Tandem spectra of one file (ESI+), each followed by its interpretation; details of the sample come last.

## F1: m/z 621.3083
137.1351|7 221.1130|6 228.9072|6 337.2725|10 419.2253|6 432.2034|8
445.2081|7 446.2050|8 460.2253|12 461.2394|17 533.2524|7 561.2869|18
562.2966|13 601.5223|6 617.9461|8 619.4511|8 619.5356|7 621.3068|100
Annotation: Ion formula probably C37H41N4O5+. A better scan would help confirm this. Eluted at 13.3 min.

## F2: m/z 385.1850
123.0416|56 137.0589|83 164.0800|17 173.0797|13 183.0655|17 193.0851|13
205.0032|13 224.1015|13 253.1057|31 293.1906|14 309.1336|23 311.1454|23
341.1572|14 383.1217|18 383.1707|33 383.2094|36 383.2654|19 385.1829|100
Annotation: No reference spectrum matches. No confident formula. Eluted at 13.4 min.

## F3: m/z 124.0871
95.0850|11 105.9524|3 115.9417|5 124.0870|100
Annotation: Ion formula probably C6H10N3+. Eluted at 13.4 min.

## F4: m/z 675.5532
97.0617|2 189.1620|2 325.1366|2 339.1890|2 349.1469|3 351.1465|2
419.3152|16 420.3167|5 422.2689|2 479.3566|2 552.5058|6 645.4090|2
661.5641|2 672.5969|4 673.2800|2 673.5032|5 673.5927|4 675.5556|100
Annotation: Ion formula probably C40H76NaO6+. Eluted at 13.3 min.

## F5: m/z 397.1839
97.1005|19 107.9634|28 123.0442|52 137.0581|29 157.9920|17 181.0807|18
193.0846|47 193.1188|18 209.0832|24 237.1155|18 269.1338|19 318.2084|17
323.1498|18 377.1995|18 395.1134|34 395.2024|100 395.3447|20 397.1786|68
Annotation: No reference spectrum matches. No confident formula. By mass alone: 123.0442 C7H7O2+, 97.1005 C7H13+. Eluted at 13.5 min.

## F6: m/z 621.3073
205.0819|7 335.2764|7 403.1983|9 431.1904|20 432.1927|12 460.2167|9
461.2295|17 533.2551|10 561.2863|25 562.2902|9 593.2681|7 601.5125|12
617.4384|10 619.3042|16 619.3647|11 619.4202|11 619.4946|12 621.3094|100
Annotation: Ion formula probably C37H41N4O5+. Eluted at 13.3 min.

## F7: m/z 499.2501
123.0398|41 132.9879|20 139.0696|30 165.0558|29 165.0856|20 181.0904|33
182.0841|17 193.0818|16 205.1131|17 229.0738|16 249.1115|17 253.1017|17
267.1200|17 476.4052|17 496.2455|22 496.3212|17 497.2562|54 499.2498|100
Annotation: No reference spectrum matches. No confident formula. Eluted at 13.5 min.

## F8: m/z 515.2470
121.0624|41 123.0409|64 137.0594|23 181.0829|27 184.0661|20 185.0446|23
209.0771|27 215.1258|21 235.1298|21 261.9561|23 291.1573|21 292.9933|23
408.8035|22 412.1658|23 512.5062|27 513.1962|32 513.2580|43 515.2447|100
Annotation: Ion formula probably C21H35N6O9+. This spectrum alone may not be enough to confirm it. Eluted at 13.5 min.
Annotated peaks: 137.0594 = C8H9O2+; 181.0829 = C6H9N6O+; 185.0446 = C8H9O5+; 215.1258 = C7H15N6O2+; 235.1298 = C10H15N6O+; 515.2447 = precursor

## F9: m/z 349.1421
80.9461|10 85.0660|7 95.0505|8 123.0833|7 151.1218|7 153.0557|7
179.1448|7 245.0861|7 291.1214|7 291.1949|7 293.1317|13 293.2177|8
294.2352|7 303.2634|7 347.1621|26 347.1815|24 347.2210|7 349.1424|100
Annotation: Composition C20H22NaO4+; not identified further. Another ion of the same compound would help confirm this. Eluted at 13.4 min.

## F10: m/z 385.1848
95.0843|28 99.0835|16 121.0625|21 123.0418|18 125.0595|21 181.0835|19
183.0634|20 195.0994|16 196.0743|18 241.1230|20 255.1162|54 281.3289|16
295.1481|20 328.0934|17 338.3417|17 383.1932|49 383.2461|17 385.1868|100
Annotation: Ion formula probably C19H29O8+. A better scan would help confirm this. Much of the strong signal is not assigned to this ion. Eluted at 13.3 min.

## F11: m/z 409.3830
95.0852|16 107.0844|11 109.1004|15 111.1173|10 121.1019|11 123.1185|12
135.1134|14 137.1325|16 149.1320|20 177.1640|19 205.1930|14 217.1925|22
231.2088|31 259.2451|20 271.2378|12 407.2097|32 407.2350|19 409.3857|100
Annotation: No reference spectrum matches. No confident formula. By mass alone: 149.1320 C11H17+, 137.1325 C10H17+, 111.1173 C8H15+, 95.0852 C7H11+. Eluted at 13.3 min.

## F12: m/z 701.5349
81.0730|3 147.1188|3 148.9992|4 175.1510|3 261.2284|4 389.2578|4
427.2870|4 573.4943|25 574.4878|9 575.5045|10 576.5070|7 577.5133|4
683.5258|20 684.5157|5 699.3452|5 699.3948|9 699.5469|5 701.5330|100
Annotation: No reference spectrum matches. No confident formula. Eluted at 13.3 min.

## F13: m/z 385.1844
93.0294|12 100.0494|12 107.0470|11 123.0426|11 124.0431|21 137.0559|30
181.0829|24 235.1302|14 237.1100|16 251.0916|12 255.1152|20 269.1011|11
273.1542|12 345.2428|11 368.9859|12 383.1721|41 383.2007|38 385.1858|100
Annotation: Ion formula probably C19H29O8+. A better scan would help confirm this. Eluted at 13.4 min.

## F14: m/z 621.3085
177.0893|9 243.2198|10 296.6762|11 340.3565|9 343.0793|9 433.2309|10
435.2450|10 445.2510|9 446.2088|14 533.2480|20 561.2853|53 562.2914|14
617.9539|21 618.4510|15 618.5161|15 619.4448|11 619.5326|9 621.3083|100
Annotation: Ion formula probably C37H41N4O5+. A better scan would help confirm this. Eluted at 13.4 min.

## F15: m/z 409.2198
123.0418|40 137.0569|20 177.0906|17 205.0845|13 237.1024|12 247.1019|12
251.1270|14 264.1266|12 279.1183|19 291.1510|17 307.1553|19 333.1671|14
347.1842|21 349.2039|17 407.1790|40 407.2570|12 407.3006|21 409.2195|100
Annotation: Ion formula probably C20H34NaO7+. Eluted at 13.5 min.

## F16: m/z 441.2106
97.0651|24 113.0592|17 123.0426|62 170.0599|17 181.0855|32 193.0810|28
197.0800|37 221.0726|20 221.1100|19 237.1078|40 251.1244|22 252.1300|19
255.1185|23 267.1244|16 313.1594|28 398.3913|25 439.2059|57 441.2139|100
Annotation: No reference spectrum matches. No confident formula. By mass alone: 97.0651 C6H9O+. Eluted at 13.4 min.

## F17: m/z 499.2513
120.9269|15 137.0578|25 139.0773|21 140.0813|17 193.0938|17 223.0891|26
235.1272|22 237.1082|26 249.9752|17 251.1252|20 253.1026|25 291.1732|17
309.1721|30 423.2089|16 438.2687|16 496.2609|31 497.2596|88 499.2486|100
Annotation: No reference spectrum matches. No confident formula. By mass alone: 140.0813 C6H10N3O+. Eluted at 13.5 min.

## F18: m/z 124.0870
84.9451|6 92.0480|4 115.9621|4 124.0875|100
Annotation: Ion formula probably C6H10N3+. Eluted at 13.5 min.

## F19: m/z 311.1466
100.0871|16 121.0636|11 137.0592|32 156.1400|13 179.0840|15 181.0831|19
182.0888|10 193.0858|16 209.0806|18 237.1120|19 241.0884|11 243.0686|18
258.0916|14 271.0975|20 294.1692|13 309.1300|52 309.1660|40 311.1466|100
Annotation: Ion formula probably C14H24NaO6+. A better scan would help confirm this. Eluted at 13.4 min.

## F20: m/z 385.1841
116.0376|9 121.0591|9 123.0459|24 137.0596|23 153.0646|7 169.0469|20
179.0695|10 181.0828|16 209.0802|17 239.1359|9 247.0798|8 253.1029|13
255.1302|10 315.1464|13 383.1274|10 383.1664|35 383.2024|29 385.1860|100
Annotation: Ion formula probably C19H29O8+. A better scan would help confirm this. Eluted at 13.5 min.

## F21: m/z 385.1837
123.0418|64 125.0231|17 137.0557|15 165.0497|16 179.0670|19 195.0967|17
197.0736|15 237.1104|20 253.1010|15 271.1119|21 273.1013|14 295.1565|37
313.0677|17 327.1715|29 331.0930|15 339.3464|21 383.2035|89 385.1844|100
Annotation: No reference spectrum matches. No confident formula. By mass alone: 125.0231 C6H5O3+. Eluted at 13.4 min.

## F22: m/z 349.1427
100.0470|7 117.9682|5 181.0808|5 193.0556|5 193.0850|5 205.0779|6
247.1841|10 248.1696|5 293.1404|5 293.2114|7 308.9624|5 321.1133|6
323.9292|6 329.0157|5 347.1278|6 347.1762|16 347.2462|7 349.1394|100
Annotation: Ion formula probably C20H22NaO4+. Another ion of the same compound would help confirm this. Eluted at 13.4 min.

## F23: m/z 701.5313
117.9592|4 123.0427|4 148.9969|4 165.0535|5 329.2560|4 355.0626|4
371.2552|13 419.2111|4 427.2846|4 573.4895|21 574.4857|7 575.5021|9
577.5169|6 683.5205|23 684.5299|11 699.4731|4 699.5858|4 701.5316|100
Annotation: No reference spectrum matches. No confident formula. Neutral losses: H2O to 683.5205. Eluted at 13.3 min.

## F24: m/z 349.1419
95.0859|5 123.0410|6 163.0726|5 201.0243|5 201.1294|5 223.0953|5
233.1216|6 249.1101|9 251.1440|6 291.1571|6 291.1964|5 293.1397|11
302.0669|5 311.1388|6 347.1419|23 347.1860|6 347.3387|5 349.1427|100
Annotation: Ion formula probably C20H22NaO4+. Another ion of the same compound would help confirm this. Eluted at 13.4 min.

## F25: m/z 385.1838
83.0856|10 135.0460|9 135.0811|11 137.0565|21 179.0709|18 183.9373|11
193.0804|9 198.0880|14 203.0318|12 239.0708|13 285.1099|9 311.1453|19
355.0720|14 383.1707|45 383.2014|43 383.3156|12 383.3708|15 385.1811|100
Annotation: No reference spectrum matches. No confident formula. By mass alone: 83.0856 C6H11+. Eluted at 13.3 min.

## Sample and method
Organism: Citrus sinensis
Mass spectrometer: maXis 4G
Preparation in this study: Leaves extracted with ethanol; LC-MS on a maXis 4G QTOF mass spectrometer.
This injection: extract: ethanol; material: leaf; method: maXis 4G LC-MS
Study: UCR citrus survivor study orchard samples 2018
